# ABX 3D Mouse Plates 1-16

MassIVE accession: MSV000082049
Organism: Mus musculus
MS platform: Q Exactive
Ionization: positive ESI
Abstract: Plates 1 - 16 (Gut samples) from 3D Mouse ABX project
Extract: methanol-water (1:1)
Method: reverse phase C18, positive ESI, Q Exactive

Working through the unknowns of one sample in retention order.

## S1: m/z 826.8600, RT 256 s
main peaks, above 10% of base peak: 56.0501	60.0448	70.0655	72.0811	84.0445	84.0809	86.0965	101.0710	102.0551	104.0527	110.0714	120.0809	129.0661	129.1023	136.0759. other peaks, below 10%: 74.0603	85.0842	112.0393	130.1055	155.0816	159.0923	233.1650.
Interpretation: Low-mass fragments fit 159.0923 C10H11N2+, 136.0759 C8H10NO+, 129.1023 C6H13N2O+, 129.0661 C5H9N2O2+, 120.0809 C8H10N+, 112.0393 C5H6NO2+, 110.0714 C5H8N3+, 102.0551 C4H8NO2+, 101.0710 C4H9N2O+, 86.0965 C5H12N+, 84.0809 C5H10N+, 84.0445 C4H6NO+, 72.0811 C4H10N+, 70.0655 C4H8N+, 60.0448 C2H6NO+, 56.0501 C3H6N+. Possible markers: 136.0759 (tyrosine immonium), 120.0809 (phenylalanine immonium), 110.0714 (histidine immonium). Formula: undetermined. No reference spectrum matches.

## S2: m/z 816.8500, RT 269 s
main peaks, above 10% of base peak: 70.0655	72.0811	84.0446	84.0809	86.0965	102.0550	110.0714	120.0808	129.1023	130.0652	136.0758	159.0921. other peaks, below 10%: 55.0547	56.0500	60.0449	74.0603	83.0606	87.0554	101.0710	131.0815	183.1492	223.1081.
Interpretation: Low-mass fragments fit 159.0921 C10H11N2+, 136.0758 C8H10NO+, 131.0815 C5H11N2O2+, 130.0652 C9H8N+, 129.1023 C6H13N2O+, 120.0808 C8H10N+, 110.0714 C5H8N3+, 102.0550 C4H8NO2+, 87.0554 C3H7N2O+, 86.0965 C5H12N+, 84.0809 C5H10N+, 84.0446 C4H6NO+, 74.0603 C3H8NO+, 72.0811 C4H10N+, 70.0655 C4H8N+, 60.0449 C2H6NO+, 56.0500 C3H6N+, 55.0547 C4H7+. Possible markers: 159.0921 (tryptophan immonium), 136.0758 (tyrosine immonium), 120.0808 (phenylalanine immonium). Formula: undetermined. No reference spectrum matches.

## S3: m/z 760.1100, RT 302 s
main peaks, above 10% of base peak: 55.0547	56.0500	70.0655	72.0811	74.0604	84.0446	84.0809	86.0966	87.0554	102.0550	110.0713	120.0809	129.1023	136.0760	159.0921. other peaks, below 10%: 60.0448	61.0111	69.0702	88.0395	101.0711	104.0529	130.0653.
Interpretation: Low-mass fragments fit 159.0921 C10H11N2+, 136.0760 C8H10NO+, 130.0653 C9H8N+, 129.1023 C6H13N2O+, 120.0809 C8H10N+, 110.0713 C5H8N3+, 102.0550 C4H8NO2+, 101.0711 C4H9N2O+, 88.0395 C3H6NO2+, 87.0554 C3H7N2O+, 86.0966 C5H12N+, 84.0809 C5H10N+, 84.0446 C4H6NO+, 74.0604 C3H8NO+, 72.0811 C4H10N+, 70.0655 C4H8N+, 69.0702 C5H9+, 56.0500 C3H6N+, 55.0547 C4H7+. Possible markers: 136.0760 (tyrosine immonium), 120.0809 (phenylalanine immonium), 110.0713 (histidine immonium). Formula: undetermined. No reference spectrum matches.

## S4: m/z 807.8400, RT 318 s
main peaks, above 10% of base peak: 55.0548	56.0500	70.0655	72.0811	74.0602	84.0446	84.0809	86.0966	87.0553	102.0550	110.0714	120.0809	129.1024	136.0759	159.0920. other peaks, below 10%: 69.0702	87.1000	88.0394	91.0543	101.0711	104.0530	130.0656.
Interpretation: Low-mass fragments fit 159.0920 C10H11N2+, 136.0759 C8H10NO+, 130.0656 C9H8N+, 129.1024 C6H13N2O+, 120.0809 C8H10N+, 110.0714 C5H8N3+, 102.0550 C4H8NO2+, 101.0711 C4H9N2O+, 91.0543 C7H7+, 88.0394 C3H6NO2+, 87.0553 C3H7N2O+, 86.0966 C5H12N+, 84.0809 C5H10N+, 84.0446 C4H6NO+, 74.0602 C3H8NO+, 72.0811 C4H10N+, 70.0655 C4H8N+, 69.0702 C5H9+, 56.0500 C3H6N+, 55.0548 C4H7+. Possible markers: 136.0759 (tyrosine immonium), 120.0809 (phenylalanine immonium), 110.0714 (histidine immonium). Formula: undetermined. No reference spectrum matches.

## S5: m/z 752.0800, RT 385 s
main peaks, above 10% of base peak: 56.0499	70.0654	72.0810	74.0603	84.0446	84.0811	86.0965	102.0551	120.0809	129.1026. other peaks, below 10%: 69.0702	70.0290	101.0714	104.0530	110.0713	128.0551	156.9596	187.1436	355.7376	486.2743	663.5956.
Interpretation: Low-mass fragments fit 129.1026 C6H13N2O+, 120.0809 C8H10N+, 110.0713 C5H8N3+, 102.0551 C4H8NO2+, 101.0714 C4H9N2O+, 86.0965 C5H12N+, 84.0811 C5H10N+, 84.0446 C4H6NO+, 74.0603 C3H8NO+, 72.0810 C4H10N+, 70.0654 C4H8N+, 70.0290 C3H4NO+, 69.0702 C5H9+, 56.0499 C3H6N+. Possible markers: 120.0809 (phenylalanine immonium), 86.0965 (leucine or isoleucine immonium), 84.0811 (lysine or pipecolate immonium). Formula: undetermined. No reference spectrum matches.

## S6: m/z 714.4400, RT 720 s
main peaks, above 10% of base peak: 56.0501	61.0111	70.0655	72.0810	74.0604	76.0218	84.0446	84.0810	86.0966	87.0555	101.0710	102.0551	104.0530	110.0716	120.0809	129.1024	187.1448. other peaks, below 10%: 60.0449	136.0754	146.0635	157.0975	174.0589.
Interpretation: Low-mass fragments fit 136.0754 C8H10NO+, 129.1024 C6H13N2O+, 120.0809 C8H10N+, 110.0716 C5H8N3+, 102.0551 C4H8NO2+, 101.0710 C4H9N2O+, 87.0555 C3H7N2O+, 86.0966 C5H12N+, 84.0810 C5H10N+, 84.0446 C4H6NO+, 74.0604 C3H8NO+, 72.0810 C4H10N+, 70.0655 C4H8N+, 60.0449 C2H6NO+, 56.0501 C3H6N+. Possible markers: 120.0809 (phenylalanine immonium), 86.0966 (leucine or isoleucine immonium), 84.0810 (lysine or pipecolate immonium). Formula: undetermined. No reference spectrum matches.
